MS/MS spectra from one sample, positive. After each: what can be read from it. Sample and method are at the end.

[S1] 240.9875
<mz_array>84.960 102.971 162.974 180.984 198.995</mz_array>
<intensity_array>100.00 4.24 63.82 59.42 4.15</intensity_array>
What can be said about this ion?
Reads as inorganic or metal-containing ion. RT = 92 s

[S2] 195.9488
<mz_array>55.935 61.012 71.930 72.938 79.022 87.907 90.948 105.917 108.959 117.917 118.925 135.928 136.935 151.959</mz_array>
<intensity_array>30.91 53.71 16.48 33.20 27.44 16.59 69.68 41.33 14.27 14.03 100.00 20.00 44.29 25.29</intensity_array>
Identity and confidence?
Reads as inorganic or metal-containing ion. RT = 93 s

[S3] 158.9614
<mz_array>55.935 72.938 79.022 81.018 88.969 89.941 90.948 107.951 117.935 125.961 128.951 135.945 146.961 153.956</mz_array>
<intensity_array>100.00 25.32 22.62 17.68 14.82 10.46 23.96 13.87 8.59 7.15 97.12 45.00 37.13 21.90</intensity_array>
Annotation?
Reads as inorganic or metal-containing ion. RT = 93 s

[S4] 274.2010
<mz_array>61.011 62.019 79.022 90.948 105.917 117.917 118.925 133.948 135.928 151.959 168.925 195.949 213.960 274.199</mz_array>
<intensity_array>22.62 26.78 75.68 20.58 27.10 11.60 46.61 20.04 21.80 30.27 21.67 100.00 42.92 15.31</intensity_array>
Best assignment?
Reads as inorganic or metal-containing ion. RT = 94 s

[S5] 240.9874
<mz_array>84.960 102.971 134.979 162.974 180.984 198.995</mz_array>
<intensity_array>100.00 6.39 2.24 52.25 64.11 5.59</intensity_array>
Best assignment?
Reads as inorganic or metal-containing ion. RT = 95 s

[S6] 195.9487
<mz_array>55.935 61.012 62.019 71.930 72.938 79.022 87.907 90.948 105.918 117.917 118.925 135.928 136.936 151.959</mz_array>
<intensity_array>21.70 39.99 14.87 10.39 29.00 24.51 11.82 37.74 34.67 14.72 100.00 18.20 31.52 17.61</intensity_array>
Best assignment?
Reads as inorganic or metal-containing ion. RT = 95 s

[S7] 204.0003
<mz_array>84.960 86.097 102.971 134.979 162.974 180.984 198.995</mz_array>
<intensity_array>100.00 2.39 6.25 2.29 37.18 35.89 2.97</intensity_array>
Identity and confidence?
Reads as inorganic or metal-containing ion. RT = 95 s

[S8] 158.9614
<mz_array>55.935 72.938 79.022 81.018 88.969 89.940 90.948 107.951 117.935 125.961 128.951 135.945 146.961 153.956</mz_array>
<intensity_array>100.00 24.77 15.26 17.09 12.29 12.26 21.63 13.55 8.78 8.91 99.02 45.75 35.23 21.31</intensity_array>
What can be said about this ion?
Reads as inorganic or metal-containing ion. RT = 95 s

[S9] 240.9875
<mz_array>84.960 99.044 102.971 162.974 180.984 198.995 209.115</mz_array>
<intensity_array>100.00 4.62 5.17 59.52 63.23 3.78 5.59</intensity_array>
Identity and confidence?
Reads as inorganic or metal-containing ion. RT = 98 s

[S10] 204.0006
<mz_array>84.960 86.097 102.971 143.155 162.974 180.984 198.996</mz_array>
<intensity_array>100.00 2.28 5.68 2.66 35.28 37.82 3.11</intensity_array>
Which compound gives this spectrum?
Reads as inorganic or metal-containing ion. RT = 98 s

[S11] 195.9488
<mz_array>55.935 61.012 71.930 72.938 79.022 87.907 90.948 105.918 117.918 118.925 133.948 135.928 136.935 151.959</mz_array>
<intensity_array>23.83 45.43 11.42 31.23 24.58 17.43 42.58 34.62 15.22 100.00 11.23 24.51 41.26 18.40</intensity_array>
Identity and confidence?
Reads as inorganic or metal-containing ion. RT = 99 s

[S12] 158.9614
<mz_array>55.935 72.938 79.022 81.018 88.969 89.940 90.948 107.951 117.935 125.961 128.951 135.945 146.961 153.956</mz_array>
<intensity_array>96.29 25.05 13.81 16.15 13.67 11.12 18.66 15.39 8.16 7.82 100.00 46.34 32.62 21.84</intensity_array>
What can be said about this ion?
Reads as inorganic or metal-containing ion. RT = 100 s

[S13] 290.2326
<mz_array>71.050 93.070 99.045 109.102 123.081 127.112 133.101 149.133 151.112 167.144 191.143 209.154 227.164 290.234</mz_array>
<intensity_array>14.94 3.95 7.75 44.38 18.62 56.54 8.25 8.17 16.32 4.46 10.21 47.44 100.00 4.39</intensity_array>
<ann>"C4H7O+" "" "C5H7O2+" "C8H13+" "C8H11O+" "C8H15O+" "C10H13+" "C11H17+" "C10H15O+" "" "C13H19O+" "C13H21O2+" "C13H23O3+" "precursor"</ann>
Which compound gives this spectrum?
Ion formula probably C15H32NO4+. RT = 100 s

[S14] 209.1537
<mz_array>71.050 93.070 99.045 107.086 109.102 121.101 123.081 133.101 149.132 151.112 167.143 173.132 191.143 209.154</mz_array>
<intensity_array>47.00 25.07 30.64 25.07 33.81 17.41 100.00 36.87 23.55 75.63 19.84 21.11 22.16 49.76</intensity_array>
<ann>"C4H7O+" "C7H9+" "C5H7O2+" "C8H11+" "C8H13+" "C9H13+" "C8H11O+" "C10H13+" "C11H17+" "C10H15O+" "C11H19O+" "C13H17+" "C13H19O+" "precursor"</ann>
Which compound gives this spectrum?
Ion C13H21O2+, likely [M+H]+ of C13H20O2; structure open. RT = 101 s.
Structure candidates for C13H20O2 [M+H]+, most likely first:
  CC(=O)C=CC12OC1(C)CCCC2(C)C: 0.11
  3,5,5-trimethyl-4-(3-oxobutyl)cyclohex-2-en-1-one, CC(=O)CCC1C(C)=CC(=O)CC1(C)C: 0.09
  none of these: 0.80

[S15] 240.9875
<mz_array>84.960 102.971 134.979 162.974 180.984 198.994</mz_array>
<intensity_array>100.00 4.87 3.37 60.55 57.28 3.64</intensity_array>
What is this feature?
Reads as inorganic or metal-containing ion. RT = 101 s

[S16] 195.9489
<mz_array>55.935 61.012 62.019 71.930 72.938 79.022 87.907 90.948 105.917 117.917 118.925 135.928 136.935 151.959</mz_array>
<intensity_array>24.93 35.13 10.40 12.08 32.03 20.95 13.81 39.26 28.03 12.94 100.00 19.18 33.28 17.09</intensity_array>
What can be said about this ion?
Reads as inorganic or metal-containing ion. RT = 102 s

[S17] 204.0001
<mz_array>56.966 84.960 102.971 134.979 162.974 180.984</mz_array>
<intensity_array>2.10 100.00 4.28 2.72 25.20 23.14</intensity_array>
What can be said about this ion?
Reads as inorganic or metal-containing ion. RT = 102 s

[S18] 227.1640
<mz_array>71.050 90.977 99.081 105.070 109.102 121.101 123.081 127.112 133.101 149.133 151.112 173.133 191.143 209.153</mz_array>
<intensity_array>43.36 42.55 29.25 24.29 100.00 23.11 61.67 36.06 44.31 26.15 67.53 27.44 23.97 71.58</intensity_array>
<ann>"C4H7O+" "" "C6H11O+" "C8H9+" "C8H13+" "C9H13+" "C8H11O+" "C8H15O+" "C10H13+" "C11H17+" "C10H15O+" "C13H17+" "C13H19O+" ""</ann>
What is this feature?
Ion C13H23O3+, likely [M+H]+ of C13H22O3; structure open. RT = 103 s.
Structure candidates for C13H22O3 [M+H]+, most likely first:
  6,6-dimethyl-2,5,10-undecanetrione, CC(=O)CCCC(C)(C)C(=O)CCC(C)=O: 0.19
  none of these: 0.81

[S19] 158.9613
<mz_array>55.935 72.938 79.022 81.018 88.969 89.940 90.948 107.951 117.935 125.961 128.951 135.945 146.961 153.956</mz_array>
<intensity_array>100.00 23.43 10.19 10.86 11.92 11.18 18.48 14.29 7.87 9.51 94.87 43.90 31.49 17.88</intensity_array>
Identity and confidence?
Reads as inorganic or metal-containing ion. RT = 103 s

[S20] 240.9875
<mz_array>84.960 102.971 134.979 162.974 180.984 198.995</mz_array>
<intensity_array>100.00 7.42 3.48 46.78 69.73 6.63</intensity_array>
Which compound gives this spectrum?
Reads as inorganic or metal-containing ion. RT = 104 s

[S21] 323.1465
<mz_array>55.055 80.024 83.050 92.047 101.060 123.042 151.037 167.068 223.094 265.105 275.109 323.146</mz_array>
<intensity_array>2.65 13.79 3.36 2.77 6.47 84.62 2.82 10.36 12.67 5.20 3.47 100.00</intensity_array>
<ann>"" "" "" "" "C5H9O2+" "C5H8NaO2+" "" "C7H12NaO3+" "" "C12H18NaO5+" "" "precursor"</ann>
What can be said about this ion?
Ion formula probably C15H24NaO6+. RT = 104 s

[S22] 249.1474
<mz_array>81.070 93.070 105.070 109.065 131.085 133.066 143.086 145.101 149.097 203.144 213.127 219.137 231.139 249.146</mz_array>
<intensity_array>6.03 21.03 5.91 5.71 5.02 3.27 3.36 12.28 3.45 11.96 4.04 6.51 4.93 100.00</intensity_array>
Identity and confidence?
Precursor loses H2O to 231.139, CH2O to 219.137, 2 H2O to 213.127, CH2O2 to 203.144. Small ions: 149.097 C10H13O+, 145.101 C11H13+, 143.086 C11H11+, 131.085 C10H11+, 109.065 C7H9O+, 105.070 C8H9+, 93.070 C7H9+, 81.070 C6H9+. RT = 105 s

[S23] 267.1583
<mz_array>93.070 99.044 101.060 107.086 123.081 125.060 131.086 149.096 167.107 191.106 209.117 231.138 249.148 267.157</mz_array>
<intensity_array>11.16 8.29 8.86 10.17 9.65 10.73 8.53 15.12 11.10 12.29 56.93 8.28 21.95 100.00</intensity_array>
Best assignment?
Precursor loses H2O to 249.148, 2 H2O to 231.138. Small ions: 131.086 C10H11+, 125.060 C7H9O2+, 123.081 C8H11O+, 107.086 C8H11+, 101.060 C5H9O2+, 99.044 C5H7O2+, 93.070 C7H9+. RT = 105 s

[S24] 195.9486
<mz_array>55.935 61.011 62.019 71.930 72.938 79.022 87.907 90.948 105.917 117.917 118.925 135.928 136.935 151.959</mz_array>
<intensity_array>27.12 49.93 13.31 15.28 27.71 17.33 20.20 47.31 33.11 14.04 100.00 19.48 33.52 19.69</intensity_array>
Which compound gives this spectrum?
Reads as inorganic or metal-containing ion. RT = 105 s

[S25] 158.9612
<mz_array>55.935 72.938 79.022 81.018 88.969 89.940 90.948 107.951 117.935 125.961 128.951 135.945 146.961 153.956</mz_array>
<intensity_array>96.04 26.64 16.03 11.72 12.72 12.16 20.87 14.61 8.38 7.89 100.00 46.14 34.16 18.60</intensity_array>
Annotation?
Reads as inorganic or metal-containing ion. RT = 106 s

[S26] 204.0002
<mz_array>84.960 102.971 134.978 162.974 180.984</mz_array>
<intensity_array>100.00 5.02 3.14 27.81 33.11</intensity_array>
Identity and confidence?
Reads as inorganic or metal-containing ion. RT = 106 s

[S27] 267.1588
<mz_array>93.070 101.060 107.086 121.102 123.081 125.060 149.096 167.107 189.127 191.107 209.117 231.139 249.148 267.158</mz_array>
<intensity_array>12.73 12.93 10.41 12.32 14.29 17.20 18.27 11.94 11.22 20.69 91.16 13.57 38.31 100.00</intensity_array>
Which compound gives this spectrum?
Precursor loses H2O to 249.148, 2 H2O to 231.139, C6H10O4 to 121.102. Small ions: 149.096 C10H13O+, 125.060 C7H9O2+, 123.081 C8H11O+, 121.102 C9H13+, 107.086 C8H11+, 101.060 C5H9O2+, 93.070 C7H9+. RT = 108 s

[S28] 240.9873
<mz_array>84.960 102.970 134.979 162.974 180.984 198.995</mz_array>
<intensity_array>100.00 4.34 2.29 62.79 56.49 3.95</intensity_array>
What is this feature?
Reads as inorganic or metal-containing ion. RT = 109 s

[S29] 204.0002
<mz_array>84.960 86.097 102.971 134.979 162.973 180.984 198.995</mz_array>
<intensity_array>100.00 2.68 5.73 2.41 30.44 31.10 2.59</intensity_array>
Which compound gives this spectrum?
Reads as inorganic or metal-containing ion. RT = 110 s

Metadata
Sample origin: Croton thorelii
Mass spectrometer: Q Exactive
Study design: A toy ecometabolomics dataset of leaf extracts from many tropical plant species, each species sampled once or twice. It was built for a workshop on synthesising plant metabolomics with biodiversity and ecology. There is no treatment contrast.
Sample metadata: material: leaves; extract: ethyl acetate (100%); method: Q Exactive, reverse phase C18, ESI positive
Data set: sdiv ecometabolomics toydataset
